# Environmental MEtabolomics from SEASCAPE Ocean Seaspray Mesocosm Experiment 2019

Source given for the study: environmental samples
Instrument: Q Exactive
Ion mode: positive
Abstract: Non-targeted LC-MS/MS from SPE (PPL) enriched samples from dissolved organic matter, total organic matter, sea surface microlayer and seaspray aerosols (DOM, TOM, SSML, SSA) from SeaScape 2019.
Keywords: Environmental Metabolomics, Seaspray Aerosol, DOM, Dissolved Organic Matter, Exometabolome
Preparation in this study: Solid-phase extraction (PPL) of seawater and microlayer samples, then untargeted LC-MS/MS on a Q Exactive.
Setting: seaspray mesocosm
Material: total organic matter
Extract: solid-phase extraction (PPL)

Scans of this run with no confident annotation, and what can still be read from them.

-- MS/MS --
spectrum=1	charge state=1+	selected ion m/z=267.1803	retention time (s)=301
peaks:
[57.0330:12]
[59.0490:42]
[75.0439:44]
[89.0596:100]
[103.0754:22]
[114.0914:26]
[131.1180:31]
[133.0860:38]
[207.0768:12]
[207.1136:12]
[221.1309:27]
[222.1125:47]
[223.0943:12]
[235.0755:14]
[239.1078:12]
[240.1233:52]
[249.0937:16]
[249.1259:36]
Tentative composition C12H27O6+. A better scan would help confirm this.

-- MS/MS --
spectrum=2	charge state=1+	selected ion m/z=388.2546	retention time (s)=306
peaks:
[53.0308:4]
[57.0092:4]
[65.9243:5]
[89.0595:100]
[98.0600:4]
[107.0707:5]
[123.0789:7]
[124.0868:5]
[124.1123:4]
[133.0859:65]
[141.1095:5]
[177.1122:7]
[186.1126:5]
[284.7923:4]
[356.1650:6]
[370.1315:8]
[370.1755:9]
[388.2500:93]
By mass alone: 133.0859 C6H13O3+, 89.0595 C4H9O2+. Commonly read as 133.0859 (polyethylene glycol unit), 89.0595 (polyethylene glycol unit), though other structures fit.

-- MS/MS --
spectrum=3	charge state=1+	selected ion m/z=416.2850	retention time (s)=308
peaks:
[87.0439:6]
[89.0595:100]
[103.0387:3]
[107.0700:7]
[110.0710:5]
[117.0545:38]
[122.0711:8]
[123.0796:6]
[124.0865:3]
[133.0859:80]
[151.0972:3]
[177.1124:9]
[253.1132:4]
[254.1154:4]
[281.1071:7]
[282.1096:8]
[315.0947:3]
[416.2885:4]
C18H42NO9+; most likely C18H38O9 as [M+NH4]+. No structure assigned. Class: Organooxygen compounds.
Peak formulas, by exact mass: 87.0439 C4H7O2+; 89.0595 C4H9O2+; 107.0700 C4H11O3+; 117.0545 C5H9O3+; 123.0796 C8H11O+; 133.0859 C6H13O3+; 177.1124 C8H17O4+; 416.2885 precursor
Structure candidates for C18H38O9 [M+NH4]+, most likely first: 3,6,9,12,15,18,21,24-octaoxahexacosan-1-ol, CCOCCOCCOCCOCCOCCOCCOCCOCCO (0.22); OCCOCCOCCOCCCCOCCOCCOCCOCCO (0.11); other (0.67)

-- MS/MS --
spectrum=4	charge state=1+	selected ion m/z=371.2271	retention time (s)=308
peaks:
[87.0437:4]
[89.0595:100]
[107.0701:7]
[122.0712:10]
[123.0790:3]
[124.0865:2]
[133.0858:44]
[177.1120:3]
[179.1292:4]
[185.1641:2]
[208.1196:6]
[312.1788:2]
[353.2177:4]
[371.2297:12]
Likely Octaethylene glycol, OCCOCCOCCOCCOCCOCCOCCOCCO (C16H34O9, [M+H]+). Class: Organooxygen compounds.
Peak formulas, by exact mass: 87.0437 C4H7O2+; 89.0595 C4H9O2+ from *CCOCCO; 107.0701 C4H11O3+ from *OCCOCCO; 133.0858 C6H13O3+ from *CCOCCOCCO; 353.2177 C16H33O8+ (H2O lost); 371.2297 precursor
Structure candidates for C16H34O9 [M+H]+, most likely first: Octaethylene glycol, OCCOCCOCCOCCOCCOCCOCCOCCO (0.75); other (0.25)

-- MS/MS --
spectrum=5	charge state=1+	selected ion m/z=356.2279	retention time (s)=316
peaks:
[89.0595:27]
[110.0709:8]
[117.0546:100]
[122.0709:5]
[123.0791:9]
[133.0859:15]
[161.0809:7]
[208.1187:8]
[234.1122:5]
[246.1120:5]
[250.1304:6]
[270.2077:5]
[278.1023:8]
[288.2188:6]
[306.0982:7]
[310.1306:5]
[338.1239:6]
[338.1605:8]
C15H34NO8+; most likely C15H30O8 as [M+NH4]+. No structure assigned. Class: Carboxylic acids and derivatives. A better scan would help confirm this.
Peak formulas, by exact mass: 89.0595 C4H9O2+; 117.0546 C5H9O3+; 133.0859 C6H13O3+; 161.0809 C7H13O4+; 208.1187 C8H18NO5+
Structure candidates for C15H30O8 [M+NH4]+, most likely first: CCOCCOCCOCCOCCOCCOCC(=O)OC (0.42); other (0.58)

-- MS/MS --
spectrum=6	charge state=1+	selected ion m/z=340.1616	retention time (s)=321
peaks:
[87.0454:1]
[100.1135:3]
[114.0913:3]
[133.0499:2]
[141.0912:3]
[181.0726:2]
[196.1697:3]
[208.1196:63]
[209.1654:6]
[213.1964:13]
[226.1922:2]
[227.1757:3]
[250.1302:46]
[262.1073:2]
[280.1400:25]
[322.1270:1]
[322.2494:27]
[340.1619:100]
Losses from the precursor: C2H4O2 to 280.1400, C5H8O4 to 208.1196. By mass alone: 141.0912 C8H13O2+, 114.0913 C6H12NO+.

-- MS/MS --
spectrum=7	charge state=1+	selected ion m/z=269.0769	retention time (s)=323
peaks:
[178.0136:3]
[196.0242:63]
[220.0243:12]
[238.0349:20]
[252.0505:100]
Tentative composition C11H13N2O6+.
Peak formulas, by exact mass: 196.0242 C8H6NO5+ (C3H7NO lost); 220.0243 C10H6NO5+ (CH7NO lost); 238.0349 C10H8NO6+ (CH5N lost); 252.0505 C11H10NO6+ (NH3 lost)

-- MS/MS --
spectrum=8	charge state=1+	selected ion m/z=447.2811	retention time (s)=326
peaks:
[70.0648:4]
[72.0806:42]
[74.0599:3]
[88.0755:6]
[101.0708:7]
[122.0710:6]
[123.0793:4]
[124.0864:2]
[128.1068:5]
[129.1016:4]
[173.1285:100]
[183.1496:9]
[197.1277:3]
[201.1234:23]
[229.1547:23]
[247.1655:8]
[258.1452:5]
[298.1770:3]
Candidate ion formulas, none certain: C20H39N4O7+ 0.37. By mass alone: 173.1285 C8H17N2O2+, 128.1068 C7H14NO+, 122.0710 C6H8N3+, 101.0708 C4H9N2O+, 88.0755 C4H10NO+, 72.0806 C4H10N+.

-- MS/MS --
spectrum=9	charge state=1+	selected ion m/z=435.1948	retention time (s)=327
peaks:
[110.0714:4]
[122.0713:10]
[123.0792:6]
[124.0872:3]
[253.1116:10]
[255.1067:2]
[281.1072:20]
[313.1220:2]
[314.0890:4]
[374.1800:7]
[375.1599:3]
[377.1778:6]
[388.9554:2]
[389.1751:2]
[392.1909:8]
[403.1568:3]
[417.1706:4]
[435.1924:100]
By mass alone: 124.0872 C6H10N3+, 122.0713 C6H8N3+, 110.0714 C5H8N3+. Commonly read as 110.0714 (histidine immonium), though other structures fit.

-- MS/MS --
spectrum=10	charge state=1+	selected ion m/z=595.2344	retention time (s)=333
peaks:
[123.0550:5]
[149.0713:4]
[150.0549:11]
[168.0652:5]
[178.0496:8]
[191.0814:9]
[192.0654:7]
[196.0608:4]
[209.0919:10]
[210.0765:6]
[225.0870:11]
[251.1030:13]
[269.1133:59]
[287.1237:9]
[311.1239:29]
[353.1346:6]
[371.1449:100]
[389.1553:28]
Candidate ion formulas, none certain: C24H39N2O15+ 0.88. Under C24H39N2O15+: fragments: 389.1553 C16H25N2O9+, 371.1449 C16H23N2O8+, 353.1346 C16H21N2O7+, 311.1239 C14H19N2O6+, 287.1237 C12H19N2O6+, 269.1133 C12H17N2O5+, 251.1030 C12H15N2O4+, 225.0870 C10H13N2O4+, 210.0765 C10H12NO4+, 209.0919 C10H13N2O3+, 196.0608 C9H10NO4+, 192.0654 C10H10NO3+, 191.0814 C10H11N2O2+, 178.0496 C9H8NO3+, 168.0652 C8H10NO3+, 150.0549 C8H8NO2+, 149.0713 C8H9N2O+, 123.0550 C6H7N2O+.

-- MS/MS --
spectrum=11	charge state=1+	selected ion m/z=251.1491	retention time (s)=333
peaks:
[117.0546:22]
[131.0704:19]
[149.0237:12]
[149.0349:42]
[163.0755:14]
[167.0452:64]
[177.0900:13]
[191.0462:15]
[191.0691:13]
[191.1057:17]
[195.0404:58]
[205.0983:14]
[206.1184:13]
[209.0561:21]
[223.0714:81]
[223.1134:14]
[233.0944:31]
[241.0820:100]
Ion formula C11H23O6+; adduct and structure open. A better scan would help confirm this. Some main peaks are unassigned, so the spectrum may be mixed.

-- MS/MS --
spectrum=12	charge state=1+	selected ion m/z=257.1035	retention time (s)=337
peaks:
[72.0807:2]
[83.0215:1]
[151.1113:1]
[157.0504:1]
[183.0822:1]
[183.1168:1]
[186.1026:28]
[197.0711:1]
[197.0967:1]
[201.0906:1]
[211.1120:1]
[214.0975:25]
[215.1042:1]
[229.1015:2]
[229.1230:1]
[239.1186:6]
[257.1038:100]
Likely Lumiflavin, Cc1cc2nc3c(O)nc(=O)nc-3n(C)c2cc1C (C13H12N4O2, [M+H]+). Class: Pteridines and derivatives.
Peak formulas, by exact mass: 186.1026 C11H12N3+ (C2HNO2 lost); 214.0975 C12H12N3O+ (HNCO lost); 257.1038 precursor
Structure candidates for C13H12N4O2 [M+H]+, most likely first: Lumiflavin, Cc1cc2nc3c(O)nc(=O)nc-3n(C)c2cc1C (0.79); other (0.21)

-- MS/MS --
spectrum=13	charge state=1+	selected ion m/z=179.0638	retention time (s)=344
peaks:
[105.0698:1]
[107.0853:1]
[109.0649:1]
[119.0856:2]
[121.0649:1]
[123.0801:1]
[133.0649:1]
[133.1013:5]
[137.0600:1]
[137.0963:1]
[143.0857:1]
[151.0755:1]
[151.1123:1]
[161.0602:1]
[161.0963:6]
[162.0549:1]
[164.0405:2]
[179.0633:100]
By mass alone: 143.0857 C11H11+, 119.0856 C9H11+, 105.0698 C8H9+.

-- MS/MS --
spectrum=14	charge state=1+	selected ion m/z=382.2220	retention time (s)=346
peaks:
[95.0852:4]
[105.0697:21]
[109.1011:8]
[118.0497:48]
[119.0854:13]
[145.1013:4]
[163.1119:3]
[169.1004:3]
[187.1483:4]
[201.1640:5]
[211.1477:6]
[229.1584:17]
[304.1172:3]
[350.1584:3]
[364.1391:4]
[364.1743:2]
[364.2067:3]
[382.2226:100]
Tentative composition C20H32NO6+.
Peak formulas, by exact mass: 95.0852 C7H11+; 105.0697 C8H9+; 109.1011 C8H13+; 118.0497 C4H8NO3+; 119.0854 C9H11+; 145.1013 C11H13+; 163.1119 C11H15O+; 169.1004 C13H13+; 187.1483 C14H19+; 201.1640 C15H21+; 229.1584 C16H21O+; 382.2226 precursor

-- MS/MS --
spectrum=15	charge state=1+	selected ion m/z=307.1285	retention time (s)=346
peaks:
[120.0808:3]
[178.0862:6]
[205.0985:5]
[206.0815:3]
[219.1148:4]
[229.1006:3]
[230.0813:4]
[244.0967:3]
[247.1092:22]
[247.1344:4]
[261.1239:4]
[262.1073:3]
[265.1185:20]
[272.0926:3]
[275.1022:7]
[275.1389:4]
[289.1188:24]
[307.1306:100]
Losses from the precursor: H2O to 289.1188, CH4O to 275.1022, C2H2O to 265.1185, C5H7NO3 to 178.0862. By mass alone: 120.0808 C8H10N+.
